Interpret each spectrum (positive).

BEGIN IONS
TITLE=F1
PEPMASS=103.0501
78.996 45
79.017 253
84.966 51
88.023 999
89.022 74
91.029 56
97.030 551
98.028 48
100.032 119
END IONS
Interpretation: Ion formula probably C3H7N2O2+. This scan alone may not settle the call. Some main peaks are unassigned, so the spectrum may be mixed. tR 6.6 min.

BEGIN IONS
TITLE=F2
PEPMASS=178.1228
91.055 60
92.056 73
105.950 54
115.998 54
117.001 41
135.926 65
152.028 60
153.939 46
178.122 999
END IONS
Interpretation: Ion formula probably C11H16NO+. tR 7.5 min.

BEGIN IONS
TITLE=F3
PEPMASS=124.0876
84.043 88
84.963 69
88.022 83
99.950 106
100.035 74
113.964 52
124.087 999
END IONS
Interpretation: Ion formula probably C6H10N3+. This scan alone may not settle the call. tR 6.7 min.

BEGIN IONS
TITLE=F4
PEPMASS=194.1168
135.045 326 C8H7O2+ (loss of C3H9N)
171.978 111
194.117 999 C11H16NO2+ precursor
END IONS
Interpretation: Ion formula probably C11H16NO2+. This scan alone may not settle the call. tR 7.3 min.

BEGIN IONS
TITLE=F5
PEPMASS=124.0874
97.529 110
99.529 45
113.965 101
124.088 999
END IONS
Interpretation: Ion formula probably C6H10N3+. This scan alone may not settle the call. tR 7.2 min.

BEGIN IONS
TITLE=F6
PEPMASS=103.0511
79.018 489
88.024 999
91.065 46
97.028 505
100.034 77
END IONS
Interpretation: Ion formula probably C3H7N2O2+. Some main peaks are unassigned, so the spectrum may be mixed. tR 6.6 min.

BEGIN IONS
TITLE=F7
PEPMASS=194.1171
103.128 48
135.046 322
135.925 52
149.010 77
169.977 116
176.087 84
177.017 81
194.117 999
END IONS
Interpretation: Ion formula probably C11H16NO2+. tR 6.8 min.

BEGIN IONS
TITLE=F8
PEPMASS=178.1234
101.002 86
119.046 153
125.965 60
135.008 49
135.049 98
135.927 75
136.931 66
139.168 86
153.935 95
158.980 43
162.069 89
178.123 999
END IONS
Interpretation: Ion formula C11H16NO+; adduct and structure open. This scan alone may not settle the call. tR 6.9 min.

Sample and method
Organism or sample type: Mus musculus
Instrument: maXis
Project: CalTech murine model autism study
Accession: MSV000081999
